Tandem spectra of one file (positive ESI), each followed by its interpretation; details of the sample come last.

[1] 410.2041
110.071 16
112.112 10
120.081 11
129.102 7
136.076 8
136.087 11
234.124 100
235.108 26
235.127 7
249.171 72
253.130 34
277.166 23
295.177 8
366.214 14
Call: Losses from the precursor: CO2 to 366.214. By mass alone: 136.087 C7H10N3+, 136.076 C8H10NO+, 112.112 C7H14N+, 110.071 C5H8N3+. Commonly read as 110.071 (histidine immonium), though other structures fit. Formula candidates: C18H28N5O6+ (97% of fragment height). RT 1.2 min.

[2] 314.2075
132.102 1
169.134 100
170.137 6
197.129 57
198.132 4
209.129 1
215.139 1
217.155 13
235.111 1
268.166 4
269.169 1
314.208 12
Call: Likely Pro-Val-Val, CC(C)C(NC(=O)C(NC(=O)C1CCCN1)C(C)C)C(=O)O or a close isomer (C15H27N3O4, [M+H]+). Class: Polypeptides. Confidence 0.79. RT 1.3 min.
Structure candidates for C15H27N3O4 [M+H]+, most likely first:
Pro-Val-Val, CC(C)C(NC(=O)C(NC(=O)C1CCCN1)C(C)C)C(=O)O: 0.79
something else: 0.21
Peak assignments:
169.134 C9H17N2O+
197.129 C10H17N2O2+
217.155 C10H21N2O3+ (C5H7NO lost)
314.208 C15H28N3O4+ precursor

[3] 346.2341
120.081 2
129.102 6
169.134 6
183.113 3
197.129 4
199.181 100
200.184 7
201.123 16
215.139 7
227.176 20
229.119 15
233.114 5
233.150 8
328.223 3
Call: Tentatively Leu-Thr-Ile, CCC(C)C(NC(=O)C(NC(=O)C(N)CC(C)C)C(C)O)C(=O)O or a related isomer (C16H31N3O5, [M+H]+). Class: Polypeptides. Confidence 0.51. RT 1.3 min.
Peak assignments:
169.134 C9H17N2O+
199.181 C11H23N2O+
201.123 C9H17N2O3+
215.139 C10H19N2O3+
227.176 C12H23N2O2+
229.119 C10H17N2O4+
233.114 C9H17N2O5+
233.150 C10H21N2O4+

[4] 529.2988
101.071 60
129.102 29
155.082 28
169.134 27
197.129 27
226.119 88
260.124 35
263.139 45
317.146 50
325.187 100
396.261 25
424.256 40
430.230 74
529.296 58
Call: Ion C23H41N6O8+, likely [M+H]+ of C23H40N6O8; structure open. Confidence 0.90. RT 1.3 min.
Peak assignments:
101.071 C4H9N2O+
155.082 C7H11N2O2+
169.134 C9H17N2O+
197.129 C10H17N2O2+
226.119 C10H16N3O3+
260.124 C10H18N3O5+
263.139 C14H19N2O3+
317.146 C12H21N4O6+
325.187 C15H25N4O4+
424.256 C20H34N5O5+
430.230 C18H32N5O7+ (C5H9NO lost)
529.296 C23H41N6O8+ precursor

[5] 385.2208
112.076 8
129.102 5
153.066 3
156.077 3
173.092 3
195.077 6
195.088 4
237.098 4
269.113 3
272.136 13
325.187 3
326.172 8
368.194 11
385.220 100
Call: Losses from the precursor: NH3 to 368.194. By mass alone: 173.092 C7H13N2O3+, 156.077 C6H10N3O2+, 153.066 C7H9N2O2+, 112.076 C6H10NO+. Formula candidates: C16H29N6O5+ (100% of fragment height). RT 1.3 min.

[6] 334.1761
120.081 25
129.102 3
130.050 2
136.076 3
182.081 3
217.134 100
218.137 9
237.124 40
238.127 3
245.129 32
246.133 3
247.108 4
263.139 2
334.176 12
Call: Tentatively Pro-Phe-Ala, CC(NC(=O)C(Cc1ccccc1)NC(=O)C1CCCN1)C(=O)O or a related isomer (C17H23N3O4, [M+H]+). Class: Polypeptides. Confidence 0.52. RT 1.3 min.
Structure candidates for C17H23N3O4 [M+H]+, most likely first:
Pro-Phe-Ala, CC(NC(=O)C(Cc1ccccc1)NC(=O)C1CCCN1)C(=O)O: 0.35
something else: 0.65
Peak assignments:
217.134 C13H17N2O+
237.124 C12H17N2O3+ (C5H7NO lost)
245.129 C14H17N2O2+ (C3H7NO2 lost)
334.176 C17H24N3O4+ precursor

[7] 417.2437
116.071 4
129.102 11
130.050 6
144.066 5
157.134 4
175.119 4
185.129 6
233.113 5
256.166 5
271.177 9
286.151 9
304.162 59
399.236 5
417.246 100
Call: Ion C17H33N6O6+, likely [M+H]+ of C17H32N6O6; structure open. Confidence 0.85. RT 1.4 min.
Peak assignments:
116.071 C5H10NO2+
130.050 C5H8NO3+
144.066 C6H10NO3+
157.134 C8H17N2O+
175.119 C6H15N4O2+
185.129 C9H17N2O2+
233.113 C9H17N2O5+
256.166 C12H22N3O3+
271.177 C12H23N4O3+
286.151 C11H20N5O4+
304.162 C11H22N5O5+
399.236 C17H31N6O5+ (H2O lost)
417.246 C17H33N6O6+ precursor

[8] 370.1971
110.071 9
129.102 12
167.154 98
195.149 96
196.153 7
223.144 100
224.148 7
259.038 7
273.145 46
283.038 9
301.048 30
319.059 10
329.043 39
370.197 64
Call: Ion C17H28N3O6+, likely [M+H]+ of C17H27N3O6; structure open. Confidence 0.88. RT 1.4 min.
Peak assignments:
110.071 C5H8N3+
167.154 C10H19N2+
195.149 C11H19N2O+
223.144 C12H19N2O2+
273.145 C12H21N2O5+ (C5H7NO lost)
370.197 C17H28N3O6+ precursor

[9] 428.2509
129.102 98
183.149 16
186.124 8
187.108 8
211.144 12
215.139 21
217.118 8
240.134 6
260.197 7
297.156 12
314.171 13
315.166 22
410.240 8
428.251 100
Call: Ion C19H34N5O6+, likely [M+H]+ of C19H33N5O6; structure open. Confidence 0.86. RT 1.4 min.
Peak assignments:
183.149 C10H19N2O+
186.124 C8H16N3O2+
187.108 C8H15N2O3+
211.144 C11H19N2O2+
215.139 C10H19N2O3+
217.118 C9H17N2O4+
240.134 C11H18N3O3+
260.197 C12H26N3O3+
297.156 C13H21N4O4+
314.171 C14H24N3O5+
315.166 C13H23N4O5+
410.240 C19H32N5O5+ (H2O lost)
428.251 C19H34N5O6+ precursor

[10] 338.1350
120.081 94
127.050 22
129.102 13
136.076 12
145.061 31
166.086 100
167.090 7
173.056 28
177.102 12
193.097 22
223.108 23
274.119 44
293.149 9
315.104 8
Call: Tentatively Asp-Gly-Phe, NC(CC(=O)O)C(=O)NCC(=O)NC(Cc1ccccc1)C(=O)O or a related isomer (C15H19N3O6, [M+H]+). Confidence 0.63. RT 1.4 min.
Structure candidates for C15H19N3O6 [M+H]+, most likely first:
Asp-Gly-Phe, NC(CC(=O)O)C(=O)NCC(=O)NC(Cc1ccccc1)C(=O)O: 0.63
something else: 0.37
Peak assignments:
127.050 C5H7N2O2+
136.076 C8H10NO+
145.061 C5H9N2O3+
166.086 C9H12NO2+
173.056 C6H9N2O4+
177.102 C10H13N2O+
193.097 C10H13N2O2+
223.108 C11H15N2O3+
274.119 C14H16N3O3+ (CH2O2 + H2O lost)

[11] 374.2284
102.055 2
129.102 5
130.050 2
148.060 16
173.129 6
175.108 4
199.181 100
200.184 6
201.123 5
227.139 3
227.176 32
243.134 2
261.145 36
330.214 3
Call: Tentatively Leu-Ile-Glu, CCC(C)C(NC(=O)C(N)CC(C)C)C(=O)NC(CCC(=O)O)C(=O)O or a related isomer (C17H31N3O6, [M+H]+). Confidence 0.52. RT 1.4 min.
Structure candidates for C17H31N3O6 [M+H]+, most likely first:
Leu-Leu-Glu, CC(C)CC(N)C(=O)NC(CC(C)C)C(=O)NC(CCC(=O)O)C(=O)O: 0.15
Ile-Ile-Glu, CCC(C)C(N)C(=O)NC(C(=O)NC(CCC(=O)O)C(=O)O)C(C)CC: 0.06
Ile-Leu-Glu, CCC(C)C(N)C(=O)NC(CC(C)C)C(=O)NC(CCC(=O)O)C(=O)O: 0.04
Leu-Ile-Glu, CCC(C)C(NC(=O)C(N)CC(C)C)C(=O)NC(CCC(=O)O)C(=O)O: 0.03
something else: 0.72
Peak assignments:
148.060 C5H10NO4+
173.129 C8H17N2O2+
199.181 C11H23N2O+
201.123 C9H17N2O3+
227.176 C12H23N2O2+
261.145 C11H21N2O5+

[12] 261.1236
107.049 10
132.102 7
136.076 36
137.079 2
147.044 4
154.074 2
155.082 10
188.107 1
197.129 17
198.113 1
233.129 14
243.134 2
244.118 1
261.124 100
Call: Likely cyclo(tyrosyl-prolyl), O=C1NC(Cc2ccc(O)cc2)C(=O)N2CCCC12 or a close isomer (C14H16N2O3, [M+H]+). Class: Carboxylic acids and derivatives. Confidence 0.87. RT 1.4 min.
Structure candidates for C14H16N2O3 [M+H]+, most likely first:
cyclo(tyrosyl-prolyl), O=C1NC(Cc2ccc(O)cc2)C(=O)N2CCCC12: 0.41
something else: 0.59
Peak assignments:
107.049 C7H7O+
136.076 C8H10NO+
147.044 C9H7O2+
155.082 C7H11N2O2+
188.107 C12H14NO+ (C2H3NO2 lost)
233.129 C13H17N2O2+ (CO lost)
261.124 C14H17N2O3+ precursor

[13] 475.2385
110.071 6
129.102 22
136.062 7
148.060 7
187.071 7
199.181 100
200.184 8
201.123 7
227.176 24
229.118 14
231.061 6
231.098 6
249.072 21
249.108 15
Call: By mass alone: 136.062 C5H6N5+, 110.071 C5H8N3+. RT 1.5 min.

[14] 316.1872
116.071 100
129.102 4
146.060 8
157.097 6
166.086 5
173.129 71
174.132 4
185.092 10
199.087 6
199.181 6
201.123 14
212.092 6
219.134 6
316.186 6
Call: Tentatively Leu-Ser-Pro, CC(C)CC(N)C(=O)NC(CO)C(=O)N1CCCC1C(=O)O or a related isomer (C14H25N3O5, [M+H]+). Confidence 0.51. RT 1.5 min.
Peak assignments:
116.071 C5H10NO2+
146.060 C9H8NO+
157.097 C7H13N2O2+
166.086 C9H12NO2+
173.129 C8H17N2O2+
185.092 C8H13N2O3+
199.087 C12H11N2O+
199.181 C11H23N2O+
201.123 C9H17N2O3+
212.092 C10H14NO4+
219.134 C9H19N2O4+ (C5H7NO lost)
316.186 C14H26N3O5+ precursor

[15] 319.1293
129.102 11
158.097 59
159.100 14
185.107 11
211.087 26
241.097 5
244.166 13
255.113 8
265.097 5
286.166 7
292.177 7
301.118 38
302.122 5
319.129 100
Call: Tentative composition C16H19N2O5+. This ion alone may not settle the call. Confidence 0.62. RT 1.5 min.
Peak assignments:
158.097 C11H12N+
185.107 C12H13N2+
211.087 C13H11N2O+
241.097 C14H13N2O2+ (C2H6O3 lost)
255.113 C15H15N2O2+ (CH2O2 + H2O lost)
265.097 C16H13N2O2+ (3 H2O lost)
301.118 C16H17N2O4+ (H2O lost)
319.129 C16H19N2O5+ precursor

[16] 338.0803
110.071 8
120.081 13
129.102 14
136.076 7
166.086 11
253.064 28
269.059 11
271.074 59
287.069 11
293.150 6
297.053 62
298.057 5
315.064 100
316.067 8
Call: By mass alone: 136.076 C8H10NO+, 110.071 C5H8N3+. RT 1.5 min.

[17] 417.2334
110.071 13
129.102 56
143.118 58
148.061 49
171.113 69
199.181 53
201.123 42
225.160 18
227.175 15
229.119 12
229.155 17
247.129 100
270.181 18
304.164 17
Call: Tentative composition C18H33N4O7+. This scan alone may not settle the call. Confidence 0.62. RT 1.6 min.
Peak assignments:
110.071 C5H8N3+
143.118 C7H15N2O+
148.061 C5H10NO4+
171.113 C8H15N2O2+
199.181 C11H23N2O+
201.123 C9H17N2O3+
225.160 C12H21N2O2+
227.175 C12H23N2O2+
229.119 C10H17N2O4+
229.155 C11H21N2O3+
247.129 C10H19N2O5+
270.181 C13H24N3O3+

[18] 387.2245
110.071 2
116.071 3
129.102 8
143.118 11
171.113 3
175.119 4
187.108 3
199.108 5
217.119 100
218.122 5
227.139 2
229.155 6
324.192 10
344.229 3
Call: Tentative composition C17H31N4O6+. Confidence 0.89. RT 1.6 min.
Peak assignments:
143.118 C7H15N2O+
199.108 C9H15N2O3+
217.119 C9H17N2O4+
229.155 C11H21N2O3+
324.192 C16H26N3O4+ (CH5NO2 lost)

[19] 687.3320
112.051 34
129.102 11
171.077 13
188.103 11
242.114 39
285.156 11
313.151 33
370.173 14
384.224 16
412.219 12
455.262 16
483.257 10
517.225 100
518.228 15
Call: Ion C28H47N8O12+, likely [M+H]+ of C28H46N8O12; structure open. Confidence 0.73. RT 1.6 min.
Peak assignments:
112.051 C4H6N3O+
171.077 C7H11N2O3+
188.103 C7H14N3O3+
242.114 C10H16N3O4+
285.156 C12H21N4O4+
370.173 C15H24N5O6+
517.225 C20H33N6O10+

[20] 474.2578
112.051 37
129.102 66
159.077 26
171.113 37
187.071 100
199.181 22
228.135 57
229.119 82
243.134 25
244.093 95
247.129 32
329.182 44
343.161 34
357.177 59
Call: Tentative composition C20H36N5O8+. Confidence 0.80. RT 1.6 min.
Peak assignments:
112.051 C4H6N3O+
159.077 C6H11N2O3+
171.113 C8H15N2O2+
187.071 C7H11N2O4+
199.181 C11H23N2O+
228.135 C10H18N3O3+
229.119 C10H17N2O4+
243.134 C11H19N2O4+
244.093 C9H14N3O5+
247.129 C10H19N2O5+
329.182 C14H25N4O5+
343.161 C14H23N4O6+
357.177 C15H25N4O6+

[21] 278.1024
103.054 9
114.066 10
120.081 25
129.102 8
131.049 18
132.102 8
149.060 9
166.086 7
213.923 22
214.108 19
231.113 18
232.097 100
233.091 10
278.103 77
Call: Ion C14H16NO5+, likely [M+H]+ of C14H15NO5; structure open. Class: Carboxylic acids and derivatives. Confidence 0.74. RT 1.6 min.
Structure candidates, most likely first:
O=C(O)C1CCC(=O)N1C(Cc1ccccc1)C(=O)O as [M+H]+ (in silico): 0.13
2-[[(1R)-1-carboxy-2-phenylethyl]amino]pentanedioic acid, O=C(O)CCC(NC(Cc1ccccc1)C(=O)O)C(=O)O as [M+H-H2O]+: 0.12
O=C(O)C1CC(=O)N(C(Cc2ccccc2)C(=O)O)C1 as [M+H]+: 0.07
CC(=CC(=O)O)C(=O)NC(Cc1ccccc1)C(=O)O as [M+H]+: 0.04
something else: 0.64
Peak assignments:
103.054 C8H7+
131.049 C9H7O+
149.060 C9H9O2+
166.086 C9H12NO2+
232.097 C13H14NO3+ (CH2O2 lost)
278.103 C14H16NO5+ precursor

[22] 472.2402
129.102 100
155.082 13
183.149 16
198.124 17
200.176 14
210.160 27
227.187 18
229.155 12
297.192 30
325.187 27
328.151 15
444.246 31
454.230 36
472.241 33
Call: Tentative composition C20H34N5O8+. This scan alone may not settle the call. Confidence 0.76. RT 1.6 min.
Peak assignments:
155.082 C7H11N2O2+
183.149 C10H19N2O+
198.124 C9H16N3O2+
200.176 C10H22N3O+
210.160 C11H20N3O+
227.187 C11H23N4O+
229.155 C11H21N2O3+
297.192 C14H25N4O3+
328.151 C14H22N3O6+
444.246 C19H34N5O7+ (CO lost)
454.230 C20H32N5O7+ (H2O lost)
472.241 C20H34N5O8+ precursor

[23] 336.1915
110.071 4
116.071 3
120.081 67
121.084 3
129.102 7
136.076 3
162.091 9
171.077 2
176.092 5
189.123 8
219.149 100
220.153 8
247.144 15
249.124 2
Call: Tentatively Phe-Val-Ala, CC(NC(=O)C(NC(=O)C(N)Cc1ccccc1)C(C)C)C(=O)O or a related isomer (C17H25N3O4, [M+H]+). Confidence 0.50. RT 1.7 min.
Structure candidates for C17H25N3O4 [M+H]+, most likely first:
Phe-Val-Ala, CC(NC(=O)C(NC(=O)C(N)Cc1ccccc1)C(C)C)C(=O)O: 0.34
something else: 0.66
Peak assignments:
110.071 C5H8N3+
162.091 C10H12NO+
176.092 C7H14NO4+
189.123 C8H17N2O3+
219.149 C13H19N2O+
247.144 C14H19N2O2+ (C3H7NO2 lost)

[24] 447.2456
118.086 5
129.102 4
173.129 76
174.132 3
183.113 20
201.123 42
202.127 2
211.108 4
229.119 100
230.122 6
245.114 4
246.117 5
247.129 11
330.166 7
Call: Tentative composition C19H35N4O8+. This ion alone may not settle the call. Confidence 0.56. RT 1.7 min.
Peak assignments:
118.086 C5H12NO2+
173.129 C8H17N2O2+
183.113 C9H15N2O2+
201.123 C9H17N2O3+
211.108 C10H15N2O3+
229.119 C10H17N2O4+
247.129 C10H19N2O5+
330.166 C14H24N3O6+

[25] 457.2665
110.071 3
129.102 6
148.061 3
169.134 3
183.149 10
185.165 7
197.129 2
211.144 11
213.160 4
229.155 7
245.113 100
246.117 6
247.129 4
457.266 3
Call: Tentative composition C21H37N4O7+. Confidence 0.88. RT 1.7 min.
Peak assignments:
183.149 C10H19N2O+
185.165 C10H21N2O+
211.144 C11H19N2O2+
229.155 C11H21N2O3+
245.113 C10H17N2O5+
247.129 C10H19N2O5+
457.266 C21H37N4O7+ precursor

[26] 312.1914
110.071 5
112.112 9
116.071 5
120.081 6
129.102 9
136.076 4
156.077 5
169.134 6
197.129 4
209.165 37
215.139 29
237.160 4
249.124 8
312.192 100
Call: Ion C15H26N3O4+, likely [M+H]+ of C15H25N3O4; structure open. Confidence 0.83. RT 1.7 min.
Peak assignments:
110.071 C5H8N3+
112.112 C7H14N+
116.071 C5H10NO2+
136.076 C8H10NO+
156.077 C6H10N3O2+
169.134 C9H17N2O+
197.129 C10H17N2O2+
209.165 C12H21N2O+
215.139 C10H19N2O3+ (C5H7NO lost)
237.160 C13H21N2O2+ (C2H5NO2 lost)
249.124 C13H17N2O3+ (C2H9NO lost)
312.192 C15H26N3O4+ precursor

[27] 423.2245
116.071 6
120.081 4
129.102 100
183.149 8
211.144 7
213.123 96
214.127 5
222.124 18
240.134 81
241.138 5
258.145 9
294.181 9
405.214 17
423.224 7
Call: Tentatively Glu-Lys-Phe, NCCCCC(NC(=O)C(N)CCC(=O)O)C(=O)NC(Cc1ccccc1)C(=O)O or a related isomer (C20H30N4O6, [M+H]+). Confidence 0.51. RT 1.8 min.
Structure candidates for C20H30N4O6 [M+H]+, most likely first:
Glu-Lys-Phe, NCCCCC(NC(=O)C(N)CCC(=O)O)C(=O)NC(Cc1ccccc1)C(=O)O: 0.22
something else: 0.78
Peak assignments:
116.071 C5H10NO2+
183.149 C10H19N2O+
211.144 C11H19N2O2+
213.123 C10H17N2O3+
222.124 C11H16N3O2+
240.134 C11H18N3O3+
258.145 C11H20N3O4+
294.181 C15H24N3O3+
405.214 C20H29N4O5+ (H2O lost)
423.224 C20H31N4O6+ precursor

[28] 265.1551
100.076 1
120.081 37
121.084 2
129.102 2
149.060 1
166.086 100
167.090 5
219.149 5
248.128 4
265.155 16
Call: Tentatively 2-(5-aminopentanoylamino)-3-phenylpropanoic acid, NCCCCC(=O)NC(Cc1ccccc1)C(=O)O or a related isomer (C14H20N2O3, [M+H]+). Class: Carboxylic acids and derivatives. Confidence 0.51. RT 1.8 min.
Structure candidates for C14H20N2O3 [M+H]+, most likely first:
2-(5-aminopentanoylamino)-3-phenylpropanoic acid, NCCCCC(=O)NC(Cc1ccccc1)C(=O)O: 0.13
2-(4-aminopentanoylamino)-3-phenylpropanoic acid, CC(N)CCC(=O)NC(Cc1ccccc1)C(=O)O: 0.11
2-[(4-amino-2-methylbutanoyl)amino]-3-phenylpropanoic acid, CC(CCN)C(=O)NC(Cc1ccccc1)C(=O)O: 0.04
something else: 0.72
Peak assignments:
166.086 C9H12NO2+ (C5H9NO lost)
219.149 C13H19N2O+ (CH2O2 lost)
265.155 C14H21N2O3+ precursor

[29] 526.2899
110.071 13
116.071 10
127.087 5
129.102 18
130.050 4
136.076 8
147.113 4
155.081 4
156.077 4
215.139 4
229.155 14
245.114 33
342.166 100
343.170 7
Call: Tentative composition C24H40N5O8+. Confidence 0.55. RT 1.8 min.
Peak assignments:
110.071 C5H8N3+
116.071 C5H10NO2+
127.087 C6H11N2O+
130.050 C5H8NO3+
136.076 C8H10NO+
155.081 C7H11N2O2+
156.077 C6H10N3O2+
229.155 C11H21N2O3+
245.114 C10H17N2O5+
342.166 C15H24N3O6+

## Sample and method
Sample origin: Mycobacterium sp. YR708
Mass spectrometer: Q Exactive
Material: culture supernatant
Strain: Mycobacterium sp. YR708
Extract: methanol-water (1:1)
Medium: R2A
Method: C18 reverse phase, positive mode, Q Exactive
Data set: Populus trees 153 microbial isolates
Accession: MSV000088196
